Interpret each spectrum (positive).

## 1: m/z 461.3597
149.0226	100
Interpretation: Ion formula probably C29H49O4+. (p = 0.82). Retention 51.7 min.
Chance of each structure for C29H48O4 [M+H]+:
1-O-decyl 2-O-undecyl benzene-1,2-dicarboxylate, CCCCCCCCCCCOC(=O)c1ccccc1C(=O)OCCCCCCCCCC: 0.16
1-O-decyl 2-O-(9-methyldecyl) benzene-1,2-dicarboxylate, CCCCCCCCCCOC(=O)c1ccccc1C(=O)OCCCCCCCCC(C)C: 0.03
2-O-hexan-3-yl 1-O-pentadecyl benzene-1,2-dicarboxylate, CCCCCCCCCCCCCCCOC(=O)c1ccccc1C(=O)OC(CC)CCC: 0.03
other: 0.78
Peaks:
149.0226 C8H5O3+

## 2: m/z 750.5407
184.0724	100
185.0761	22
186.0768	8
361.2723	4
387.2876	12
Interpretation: Ion formula probably C43H77NO7P+. (p = 0.82). Retention 54.7 min.
Peaks:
184.0724 C5H15NO4P+
387.2876 C25H39O3+

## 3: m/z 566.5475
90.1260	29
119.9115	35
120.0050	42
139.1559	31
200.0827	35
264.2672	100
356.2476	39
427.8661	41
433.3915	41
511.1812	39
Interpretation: Probably Cer 36:1;O2, C36H71NO3, as [M+H]+. Retention 56.4 min.

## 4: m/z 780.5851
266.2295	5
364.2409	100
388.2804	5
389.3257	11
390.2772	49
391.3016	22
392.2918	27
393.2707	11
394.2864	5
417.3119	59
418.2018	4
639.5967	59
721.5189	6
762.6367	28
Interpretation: Ion formula C45H83NO7P+; adduct and structure open. A better scan would help confirm this. (p = 0.96). Retention 57.8 min.

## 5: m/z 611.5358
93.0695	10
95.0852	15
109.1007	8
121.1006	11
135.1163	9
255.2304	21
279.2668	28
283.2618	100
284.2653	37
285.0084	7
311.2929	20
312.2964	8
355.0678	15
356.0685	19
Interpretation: By mass alone: 135.1163 C10H15+, 121.1006 C9H13+, 109.1007 C8H13+, 95.0852 C7H11+, 93.0695 C7H9+. No confident formula. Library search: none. Retention 55.3 min.

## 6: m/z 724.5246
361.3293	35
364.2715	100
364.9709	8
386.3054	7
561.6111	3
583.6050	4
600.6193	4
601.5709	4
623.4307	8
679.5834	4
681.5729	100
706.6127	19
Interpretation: Ion formula probably C41H75NO7P+. A better scan would help confirm this. (p = 0.85). Retention 55.7 min.
Peaks:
361.3293 C21H45O4+
386.3054 C25H40NO2+

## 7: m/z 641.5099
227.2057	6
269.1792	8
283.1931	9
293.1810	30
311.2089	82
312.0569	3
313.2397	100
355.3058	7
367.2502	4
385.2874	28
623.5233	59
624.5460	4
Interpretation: Ion formula C41H69O5+; adduct and structure open. A better scan would help confirm this. Some main peaks are unassigned, so the spectrum may be mixed. Retention 55.5 min.

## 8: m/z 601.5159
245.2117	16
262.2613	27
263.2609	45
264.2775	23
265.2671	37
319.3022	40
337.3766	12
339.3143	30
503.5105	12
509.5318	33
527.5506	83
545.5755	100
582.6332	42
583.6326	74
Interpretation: Ion formula probably C39H69O4+. Some main peaks are unassigned, so the spectrum may be mixed. Retention 57.0 min.

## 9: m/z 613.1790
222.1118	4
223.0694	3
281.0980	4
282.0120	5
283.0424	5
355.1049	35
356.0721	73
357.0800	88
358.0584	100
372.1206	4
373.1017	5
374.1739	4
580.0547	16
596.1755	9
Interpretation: Formula candidates: C33H29N2O10+, score 0.18. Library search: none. Retention 56.0 min.

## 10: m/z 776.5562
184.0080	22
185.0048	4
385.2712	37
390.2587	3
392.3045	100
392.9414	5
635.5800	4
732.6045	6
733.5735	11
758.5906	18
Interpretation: Ion formula C45H79NO7P+; adduct and structure open. A better scan would help confirm this. (p = 0.97). Retention 57.1 min.

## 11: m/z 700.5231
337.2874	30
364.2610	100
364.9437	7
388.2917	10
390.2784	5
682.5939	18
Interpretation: Ion formula C39H75NO7P+; adduct and structure open. A better scan would help confirm this. (p = 0.97). Retention 53.0 min.
Peaks:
337.2874 C25H37+

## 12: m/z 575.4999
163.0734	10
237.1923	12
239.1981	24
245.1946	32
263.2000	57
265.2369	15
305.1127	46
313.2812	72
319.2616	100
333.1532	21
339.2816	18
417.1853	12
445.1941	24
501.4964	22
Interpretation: Ion formula probably C37H67O4+. Some main peaks are unassigned, so the spectrum may be mixed. Retention 56.6 min.

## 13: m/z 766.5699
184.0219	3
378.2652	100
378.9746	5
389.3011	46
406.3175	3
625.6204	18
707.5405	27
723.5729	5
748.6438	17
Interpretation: Ion formula C44H81NO7P+; adduct and structure open. A better scan would help confirm this. Retention 56.8 min.

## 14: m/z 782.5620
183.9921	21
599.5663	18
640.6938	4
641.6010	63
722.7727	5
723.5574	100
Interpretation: Ion formula C42H82NNaO8P+; adduct and structure open. A better scan would help confirm this. Retention 55.8 min.

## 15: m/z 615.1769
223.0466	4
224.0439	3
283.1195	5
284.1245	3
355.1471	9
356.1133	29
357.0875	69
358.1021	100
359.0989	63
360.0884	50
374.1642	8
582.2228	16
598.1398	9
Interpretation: Formula candidates: C27H32N2NaO13+, score 0.19. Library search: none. Retention 56.1 min.

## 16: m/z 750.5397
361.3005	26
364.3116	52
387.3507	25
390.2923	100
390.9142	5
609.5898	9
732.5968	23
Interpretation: Ion formula probably C43H77NO7P+. A better scan would help confirm this. (p = 0.76). Retention 53.6 min.

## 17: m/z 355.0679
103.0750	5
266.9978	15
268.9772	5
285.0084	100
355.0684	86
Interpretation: Likely siloxane background ion. (p = 0.95). Retention 56.1 min.

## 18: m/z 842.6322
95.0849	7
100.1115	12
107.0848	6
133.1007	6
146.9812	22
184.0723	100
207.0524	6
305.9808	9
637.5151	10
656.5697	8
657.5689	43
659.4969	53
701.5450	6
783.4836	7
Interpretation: By mass alone: 133.1007 C10H13+, 107.0848 C8H11+, 100.1115 C6H14N+, 95.0849 C7H11+. No confident formula. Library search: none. Retention 51.8 min.

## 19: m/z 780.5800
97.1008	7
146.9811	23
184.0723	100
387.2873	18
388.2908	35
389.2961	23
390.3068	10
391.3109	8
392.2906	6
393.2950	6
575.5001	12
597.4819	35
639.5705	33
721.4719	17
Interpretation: By mass alone: 97.1008 C7H13+. No confident formula. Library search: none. Retention 56.7 min.

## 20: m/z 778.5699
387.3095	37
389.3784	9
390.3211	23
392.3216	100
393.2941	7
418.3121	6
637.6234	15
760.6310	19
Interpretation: Ion formula C45H81NO7P+; adduct and structure open. A better scan would help confirm this. Retention 57.3 min.

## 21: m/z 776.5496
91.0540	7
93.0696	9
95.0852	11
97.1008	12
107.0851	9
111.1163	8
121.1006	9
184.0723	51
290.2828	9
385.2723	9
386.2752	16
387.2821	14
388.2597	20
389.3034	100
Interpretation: By mass alone: 121.1006 C9H13+, 111.1163 C8H15+, 107.0851 C8H11+, 97.1008 C7H13+, 95.0852 C7H11+, 93.0696 C7H9+, 91.0540 C7H7+. No confident formula. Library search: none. Retention 52.8 min.

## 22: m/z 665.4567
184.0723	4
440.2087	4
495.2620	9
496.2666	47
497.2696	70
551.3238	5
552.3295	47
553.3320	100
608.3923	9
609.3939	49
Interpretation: Ion formula probably C42H64O4P+. What was isolated is the M+2 isotope of that ion. Retention 56.0 min.

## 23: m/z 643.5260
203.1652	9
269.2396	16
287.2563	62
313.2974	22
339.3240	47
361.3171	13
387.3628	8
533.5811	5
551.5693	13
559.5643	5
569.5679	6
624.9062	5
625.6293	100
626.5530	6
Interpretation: Ion formula C41H71O5+; adduct and structure open. A better scan would help confirm this. Some main peaks are unassigned, so the spectrum may be mixed. Retention 56.7 min.

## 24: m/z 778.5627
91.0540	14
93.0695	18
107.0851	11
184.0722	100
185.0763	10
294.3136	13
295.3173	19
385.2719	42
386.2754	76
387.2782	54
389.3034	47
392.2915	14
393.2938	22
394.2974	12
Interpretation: By mass alone: 107.0851 C8H11+, 93.0695 C7H9+, 91.0540 C7H7+. No confident formula. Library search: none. Retention 55.2 min.

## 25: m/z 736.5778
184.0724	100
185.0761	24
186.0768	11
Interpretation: A weak lead: PC O-32:0;O, C40H82NO8P, [M+H]+. (p = 0.83). Retention 56.2 min.
Peaks:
184.0724 C5H15NO4P+

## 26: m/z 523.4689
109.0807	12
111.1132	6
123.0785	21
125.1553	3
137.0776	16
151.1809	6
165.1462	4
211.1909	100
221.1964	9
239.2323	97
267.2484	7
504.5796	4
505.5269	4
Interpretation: Ion formula C33H63O4+; adduct and structure open. A better scan would help confirm this. Some main peaks are unassigned, so the spectrum may be mixed. Retention 55.6 min.

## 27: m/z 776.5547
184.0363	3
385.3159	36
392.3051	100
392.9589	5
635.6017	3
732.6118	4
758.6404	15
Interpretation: Ion formula C45H79NO7P+; adduct and structure open. A better scan would help confirm this. (p = 0.98). Retention 56.0 min.

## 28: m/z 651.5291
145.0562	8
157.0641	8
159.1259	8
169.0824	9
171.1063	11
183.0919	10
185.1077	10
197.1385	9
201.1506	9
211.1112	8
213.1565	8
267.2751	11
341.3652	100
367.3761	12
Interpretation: Ion formula C43H71O4+; adduct and structure open. A better scan would help confirm this. Some main peaks are unassigned, so the spectrum may be mixed. Retention 53.6 min.

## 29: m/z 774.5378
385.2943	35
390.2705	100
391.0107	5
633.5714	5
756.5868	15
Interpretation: Ion formula C45H77NO7P+; adduct and structure open. A better scan would help confirm this. Retention 51.7 min.

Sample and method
Sample origin: Mus musculus
Mass spectrometer: LTQ Orbitrap Velos Pro
Sample metadata: material: lung; time: 7 days; method: lipidomics LC-MS/MS positive mode, LTQ Orbitrap Velos Pro
Dataset: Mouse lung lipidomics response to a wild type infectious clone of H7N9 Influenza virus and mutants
Keywords: omics, lipidomics, H7N9
